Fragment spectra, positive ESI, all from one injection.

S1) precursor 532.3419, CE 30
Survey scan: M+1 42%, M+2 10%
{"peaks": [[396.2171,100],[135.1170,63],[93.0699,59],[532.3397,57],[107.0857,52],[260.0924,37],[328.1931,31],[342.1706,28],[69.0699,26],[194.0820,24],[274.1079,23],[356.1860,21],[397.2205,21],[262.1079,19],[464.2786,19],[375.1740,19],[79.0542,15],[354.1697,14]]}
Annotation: Losses from the precursor: C5H8 to 464.2786. Low-mass fragments fit 135.1170 C10H15+, 107.0857 C8H11+, 93.0699 C7H9+, 79.0542 C6H7+, 69.0699 C5H9+. No confident formula. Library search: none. Retention 6.4 min.

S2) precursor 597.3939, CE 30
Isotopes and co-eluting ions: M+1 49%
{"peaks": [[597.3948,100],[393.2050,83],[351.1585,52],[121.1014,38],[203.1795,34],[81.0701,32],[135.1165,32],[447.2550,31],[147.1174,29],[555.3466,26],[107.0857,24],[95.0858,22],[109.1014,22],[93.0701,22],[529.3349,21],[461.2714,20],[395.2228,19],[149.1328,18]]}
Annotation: Best ion formula, uncertain: C40H53O4+. Retention 6.4 min.
Fragment ions: m/z 597.3948 precursor; m/z 555.3466 C37H47O4+; m/z 395.2228 C25H31O4+; m/z 351.1585 C22H23O4+; m/z 203.1795 C15H23+; m/z 149.1328 C11H17+; m/z 147.1174 C11H15+; m/z 135.1165 C10H15+; m/z 121.1014 C9H13+; m/z 109.1014 C8H13+; m/z 107.0857 C8H11+; m/z 95.0858 C7H11+; m/z 93.0701 C7H9+; m/z 81.0701 C6H9+

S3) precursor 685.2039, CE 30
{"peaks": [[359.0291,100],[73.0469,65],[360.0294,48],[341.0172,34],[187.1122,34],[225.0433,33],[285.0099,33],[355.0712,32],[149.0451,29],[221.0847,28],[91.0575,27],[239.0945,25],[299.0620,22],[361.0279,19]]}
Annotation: Likely siloxane background ion. The spectrum may be mixed. Retention 6.5 min.

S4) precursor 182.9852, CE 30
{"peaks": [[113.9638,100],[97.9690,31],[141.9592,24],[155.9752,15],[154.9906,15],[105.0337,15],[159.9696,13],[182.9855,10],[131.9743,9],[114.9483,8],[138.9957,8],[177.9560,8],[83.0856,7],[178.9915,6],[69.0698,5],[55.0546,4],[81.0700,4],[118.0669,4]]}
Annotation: Likely inorganic or metal-containing ion. Retention 6.4 min.

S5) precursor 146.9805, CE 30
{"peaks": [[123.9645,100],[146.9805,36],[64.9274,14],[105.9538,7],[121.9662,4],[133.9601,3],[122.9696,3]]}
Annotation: Reads as magnesium adduct ion (MgC2H4N2O2Cl+). Retention 6.4 min.

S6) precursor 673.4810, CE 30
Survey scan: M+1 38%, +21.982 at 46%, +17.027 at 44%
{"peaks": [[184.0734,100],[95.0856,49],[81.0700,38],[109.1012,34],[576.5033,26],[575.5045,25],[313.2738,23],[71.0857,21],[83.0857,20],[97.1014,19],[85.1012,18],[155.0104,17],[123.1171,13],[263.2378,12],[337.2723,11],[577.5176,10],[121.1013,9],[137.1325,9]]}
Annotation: Losses from the precursor: H3PO4 to 575.5045. Ranked ion formulas (unconfirmed): C37H70O8P+ (score 0.85, explains 87%). The first would be C37H69O8P as [M+H]+. Assuming C37H70O8P+: assigned ions: 575.5045 C37H67O4+, 313.2738 C19H37O3+, 263.2378 C18H31O+, 155.0104 C3H8O5P+, 137.1325 C10H17+, 123.1171 C9H15+, 121.1013 C9H13+, 109.1012 C8H13+, 97.1014 C7H13+, 95.0856 C7H11+, 85.1012 C6H13+, 83.0857 C6H11+, 81.0700 C6H9+, 71.0857 C5H11+. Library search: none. Retention 6.4 min.

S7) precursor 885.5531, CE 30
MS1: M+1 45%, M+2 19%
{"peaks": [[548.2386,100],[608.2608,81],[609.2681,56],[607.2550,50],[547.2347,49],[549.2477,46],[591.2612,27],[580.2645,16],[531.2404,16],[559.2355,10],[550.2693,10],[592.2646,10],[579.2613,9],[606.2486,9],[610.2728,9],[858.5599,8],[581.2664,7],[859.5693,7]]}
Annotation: Best ion formula, uncertain: C55H73N4O6+. Retention 6.5 min.

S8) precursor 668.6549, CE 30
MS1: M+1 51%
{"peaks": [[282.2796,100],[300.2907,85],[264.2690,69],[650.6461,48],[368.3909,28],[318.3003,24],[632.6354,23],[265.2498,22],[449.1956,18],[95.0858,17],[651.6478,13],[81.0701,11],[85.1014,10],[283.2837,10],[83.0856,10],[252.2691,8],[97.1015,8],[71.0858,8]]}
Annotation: Tentatively the lipid Cer 42:0;O3 (C42H85NO4, [M+H]+). Retention 6.4 min.
Fragment ions: m/z 650.6461 C42H84NO3+; m/z 632.6354 C42H82NO2+; m/z 318.3003 C18H40NO3+; m/z 300.2907 C18H38NO2+; m/z 282.2796 C18H36NO+; m/z 264.2690 C18H34N+; m/z 252.2691 C17H34N+; m/z 97.1015 C7H13+; m/z 95.0858 C7H11+; m/z 85.1014 C6H13+; m/z 83.0856 C6H11+; m/z 81.0701 C6H9+; m/z 71.0858 C5H11+

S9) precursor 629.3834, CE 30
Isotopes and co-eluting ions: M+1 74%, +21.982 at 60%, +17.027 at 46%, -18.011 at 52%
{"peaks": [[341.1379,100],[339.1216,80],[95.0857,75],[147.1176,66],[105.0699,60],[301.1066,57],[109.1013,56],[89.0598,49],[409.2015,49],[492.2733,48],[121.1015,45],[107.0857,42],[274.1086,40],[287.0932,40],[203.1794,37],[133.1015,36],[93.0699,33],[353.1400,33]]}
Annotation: Best ion formula, uncertain: C40H53O6+. This spectrum alone may not be enough to confirm it. Retention 6.5 min.
Fragment ions: m/z 409.2015 C25H29O5+; m/z 341.1379 C20H21O5+; m/z 301.1066 C17H17O5+; m/z 203.1794 C15H23+; m/z 147.1176 C11H15+; m/z 133.1015 C10H13+; m/z 121.1015 C9H13+; m/z 109.1013 C8H13+; m/z 107.0857 C8H11+; m/z 105.0699 C8H9+; m/z 95.0857 C7H11+; m/z 93.0699 C7H9+

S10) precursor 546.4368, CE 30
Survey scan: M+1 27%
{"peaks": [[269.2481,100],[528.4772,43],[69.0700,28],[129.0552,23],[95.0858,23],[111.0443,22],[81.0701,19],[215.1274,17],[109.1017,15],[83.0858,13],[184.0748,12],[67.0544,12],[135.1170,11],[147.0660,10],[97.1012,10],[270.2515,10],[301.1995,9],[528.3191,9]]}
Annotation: Best ion formula, uncertain: C30H60NO7+. Retention 6.5 min.
Fragment ions: m/z 269.2481 C17H33O2+; m/z 215.1274 C11H19O4+; m/z 147.0660 C6H11O4+; m/z 135.1170 C10H15+; m/z 129.0552 C6H9O3+; m/z 111.0443 C6H7O2+; m/z 109.1017 C8H13+; m/z 97.1012 C7H13+; m/z 95.0858 C7H11+; m/z 83.0858 C6H11+; m/z 81.0701 C6H9+; m/z 69.0700 C5H9+; m/z 67.0544 C5H7+

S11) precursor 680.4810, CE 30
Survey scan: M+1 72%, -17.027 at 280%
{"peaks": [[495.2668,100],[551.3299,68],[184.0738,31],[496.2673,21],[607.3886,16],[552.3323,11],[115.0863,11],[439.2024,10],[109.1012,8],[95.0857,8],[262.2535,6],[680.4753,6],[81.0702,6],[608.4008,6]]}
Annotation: Best ion formula, uncertain: C42H67NO4P+. Retention 6.5 min.
Fragment ions: m/z 680.4753 precursor; m/z 551.3299 C34H48O4P+; m/z 495.2668 C30H40O4P+; m/z 262.2535 C18H32N+; m/z 184.0738 C5H15NO4P+; m/z 109.1012 C8H13+; m/z 95.0857 C7H11+; m/z 81.0702 C6H9+

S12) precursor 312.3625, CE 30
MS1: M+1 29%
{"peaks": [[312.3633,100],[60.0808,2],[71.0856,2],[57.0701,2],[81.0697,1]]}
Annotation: Best ion formula, uncertain: C21H46N+. Retention 6.4 min.
Possible structures for C21H46N [M]+ (probability): trimethyl(octadecyl)azanium, CCCCCCCCCCCCCCCCCC[N+](C)(C)C 48%; none of these 52%
Fragment ions: m/z 312.3633 precursor; m/z 71.0856 C5H11+; m/z 60.0808 C3H10N+; m/z 57.0701 C4H9+

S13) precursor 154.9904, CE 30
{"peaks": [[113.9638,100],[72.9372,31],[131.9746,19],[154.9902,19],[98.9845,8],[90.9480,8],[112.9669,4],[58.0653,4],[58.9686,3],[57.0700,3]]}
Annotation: Likely inorganic or metal-containing ion. Retention 6.5 min.

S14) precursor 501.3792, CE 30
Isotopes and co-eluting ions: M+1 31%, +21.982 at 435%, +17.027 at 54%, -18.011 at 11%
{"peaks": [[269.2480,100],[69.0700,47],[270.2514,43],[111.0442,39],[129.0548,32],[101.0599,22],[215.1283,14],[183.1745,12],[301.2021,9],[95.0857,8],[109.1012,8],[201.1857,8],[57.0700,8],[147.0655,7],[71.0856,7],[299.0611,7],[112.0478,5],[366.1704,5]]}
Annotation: Best ion formula, uncertain: C28H53O7+. This ion alone may not settle the call. Retention 6.4 min.
Fragment ions: m/z 301.2021 C16H29O5+; m/z 269.2480 C17H33O2+; m/z 215.1283 C11H19O4+; m/z 201.1857 C12H25O2+; m/z 183.1745 C12H23O+; m/z 147.0655 C6H11O4+; m/z 129.0548 C6H9O3+; m/z 111.0442 C6H7O2+; m/z 109.1012 C8H13+; m/z 101.0599 C5H9O2+; m/z 95.0857 C7H11+; m/z 71.0856 C5H11+; m/z 69.0700 C5H9+; m/z 57.0700 C4H9+

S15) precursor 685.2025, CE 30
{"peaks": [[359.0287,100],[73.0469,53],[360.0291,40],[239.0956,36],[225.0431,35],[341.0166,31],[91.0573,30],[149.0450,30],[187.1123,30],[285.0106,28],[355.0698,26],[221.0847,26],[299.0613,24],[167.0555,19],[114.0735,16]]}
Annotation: Likely siloxane background ion. The spectrum may be mixed. Retention 6.5 min.

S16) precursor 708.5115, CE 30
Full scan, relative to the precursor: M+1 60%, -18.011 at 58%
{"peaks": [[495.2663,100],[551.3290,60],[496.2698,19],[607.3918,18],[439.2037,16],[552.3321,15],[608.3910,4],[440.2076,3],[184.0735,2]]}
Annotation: Ranked ion formulas (unconfirmed): C44H71NO4P+ (score 0.10, explains 70%). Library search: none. Retention 6.4 min.

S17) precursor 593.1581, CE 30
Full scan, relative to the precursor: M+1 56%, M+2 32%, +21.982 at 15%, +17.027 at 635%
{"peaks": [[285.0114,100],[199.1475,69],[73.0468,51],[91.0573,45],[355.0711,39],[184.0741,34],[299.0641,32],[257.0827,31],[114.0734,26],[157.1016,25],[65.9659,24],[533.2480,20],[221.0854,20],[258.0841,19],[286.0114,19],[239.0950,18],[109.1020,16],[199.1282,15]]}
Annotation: Likely siloxane background ion. Retention 6.5 min.

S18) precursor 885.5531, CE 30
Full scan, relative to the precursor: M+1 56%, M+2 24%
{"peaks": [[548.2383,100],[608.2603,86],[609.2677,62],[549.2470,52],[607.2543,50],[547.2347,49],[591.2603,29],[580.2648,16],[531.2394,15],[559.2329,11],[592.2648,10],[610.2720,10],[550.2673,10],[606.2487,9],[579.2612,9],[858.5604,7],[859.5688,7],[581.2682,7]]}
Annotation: Best ion formula, uncertain: C55H73N4O6+. Retention 6.4 min.

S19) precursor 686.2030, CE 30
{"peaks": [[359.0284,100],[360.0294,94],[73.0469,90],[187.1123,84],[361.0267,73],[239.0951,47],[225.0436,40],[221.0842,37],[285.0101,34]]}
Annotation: Likely siloxane background ion. The spectrum may be mixed. Retention 6.5 min.

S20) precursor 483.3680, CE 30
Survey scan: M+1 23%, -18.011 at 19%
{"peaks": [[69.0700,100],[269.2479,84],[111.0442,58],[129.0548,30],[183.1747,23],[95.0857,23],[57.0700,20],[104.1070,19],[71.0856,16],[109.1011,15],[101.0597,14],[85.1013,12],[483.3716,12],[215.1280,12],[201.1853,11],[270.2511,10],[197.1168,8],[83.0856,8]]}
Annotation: Low-mass fragments fit 129.0548 C6H9O3+, 111.0442 C6H7O2+, 109.1011 C8H13+, 104.1070 C5H14NO+, 101.0597 C5H9O2+, 95.0857 C7H11+, 85.1013 C6H13+, 83.0856 C6H11+, 71.0856 C5H11+, 69.0700 C5H9+, 57.0700 C4H9+. Often a marker: 104.1070 (choline); isomers are possible. No confident formula. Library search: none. Retention 6.4 min.

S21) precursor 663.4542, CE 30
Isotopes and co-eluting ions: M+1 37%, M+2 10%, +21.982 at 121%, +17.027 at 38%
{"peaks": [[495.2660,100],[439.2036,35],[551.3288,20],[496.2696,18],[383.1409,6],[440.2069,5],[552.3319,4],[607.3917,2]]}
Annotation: Likely Tris(2,4-di-tert-butylphenyl)phosphate, CC(C)(C)c1ccc(OP(=O)(Oc2ccc(C(C)(C)C)cc2C(C)(C)C)Oc2ccc(C(C)(C)C)cc2C(C)(C)C)c(C(C)(C)C)c1 (C42H63O4P, [M+H]+). Class: Organic phosphoric acids and derivatives. Retention 6.4 min.
Possible structures for C42H63O4P [M+H]+ (probability): Tris(2,4-di-tert-butylphenyl)phosphate, CC(C)(C)c1ccc(OP(=O)(Oc2ccc(C(C)(C)C)cc2C(C)(C)C)Oc2ccc(C(C)(C)C)cc2C(C)(C)C)c(C(C)(C)C)c1 83%; none of these 17%
Fragment ions: m/z 551.3288 C34H48O4P+; m/z 495.2660 C30H40O4P+; m/z 439.2036 C26H32O4P+; m/z 383.1409 C22H24O4P+

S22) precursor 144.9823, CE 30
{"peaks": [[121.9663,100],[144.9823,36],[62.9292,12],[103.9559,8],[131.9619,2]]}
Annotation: Likely inorganic or metal-containing ion. Retention 6.4 min.

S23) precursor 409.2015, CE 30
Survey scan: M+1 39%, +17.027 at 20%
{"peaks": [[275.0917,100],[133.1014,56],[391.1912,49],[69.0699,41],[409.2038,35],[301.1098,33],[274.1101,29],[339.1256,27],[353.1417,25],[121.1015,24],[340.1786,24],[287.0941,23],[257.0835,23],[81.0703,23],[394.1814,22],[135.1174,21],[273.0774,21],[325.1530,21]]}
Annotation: Ion formula C25H29O5+; adduct and structure open. This scan alone may not settle the call. Retention 6.4 min.

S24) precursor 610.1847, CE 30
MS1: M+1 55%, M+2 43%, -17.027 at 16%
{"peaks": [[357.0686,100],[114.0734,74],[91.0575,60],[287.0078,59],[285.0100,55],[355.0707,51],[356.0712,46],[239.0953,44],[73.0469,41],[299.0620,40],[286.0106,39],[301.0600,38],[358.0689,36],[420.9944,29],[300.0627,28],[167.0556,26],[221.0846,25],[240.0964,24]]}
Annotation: Likely siloxane background ion. This scan alone may not settle the call. Retention 6.5 min.

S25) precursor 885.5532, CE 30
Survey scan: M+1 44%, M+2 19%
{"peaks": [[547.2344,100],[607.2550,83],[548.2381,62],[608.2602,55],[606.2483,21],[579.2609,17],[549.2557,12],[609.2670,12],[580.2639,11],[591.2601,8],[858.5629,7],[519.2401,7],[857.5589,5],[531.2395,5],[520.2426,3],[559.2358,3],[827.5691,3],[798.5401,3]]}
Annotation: Ion C55H73N4O6+, likely [M+H]+ of C55H72N4O6; structure open. Class: Tetrapyrroles and derivatives. Retention 6.4 min.
Possible structures for C55H72N4O6 [M+H]+ (probability): C=CC1=C(C)C2=NC1=CC1=NC(=C(CC)C1=CO)C=c1[nH]c3c(c1C)C(=O)C(C(=O)OC)C=3C1=NC(=C2)C(C)C1CCC(=O)OCC=C(C)CCCC(C)CCCC(C)CCCC(C)C 30%; C=CC1=C(C)C2=NC1=CC1=NC(=CC3=NC4=C(C5=NC(=C2)C(C)C5CCC(=O)OCC=C(C)CCCC(C)CCCC(C)CCCC(C)C)C(O)(C(=O)OC)C(=O)C4=C3C)C(CC)=C1C 7%; C=CC1=C2C=C3N=C(C=c4[nH]c5c(c4C)C(=O)C(C(=O)OC)C=5C4=NC(=CC(=N2)C1=CO)C(C)C4CCC(=O)OCC=C(C)CCCC(C)CCCC(C)CCCC(C)C)C(CC)=C3C 4%; none of these 59%
Fragment ions: m/z 857.5589 C54H73N4O5+; m/z 607.2550 C35H35N4O6+; m/z 606.2483 C35H34N4O6+•; m/z 591.2601 C35H35N4O5+; m/z 579.2609 C34H35N4O5+; m/z 547.2344 C33H31N4O4+; m/z 531.2395 C33H31N4O3+; m/z 519.2401 C32H31N4O3+

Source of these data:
Instrument: Thermo Orbitrap Exploris 120
Treatment: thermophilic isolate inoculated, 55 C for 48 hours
Group: thermophile
Strain: isolate CR2
Method: positive ion mode
Material: sterilized milk culture
Run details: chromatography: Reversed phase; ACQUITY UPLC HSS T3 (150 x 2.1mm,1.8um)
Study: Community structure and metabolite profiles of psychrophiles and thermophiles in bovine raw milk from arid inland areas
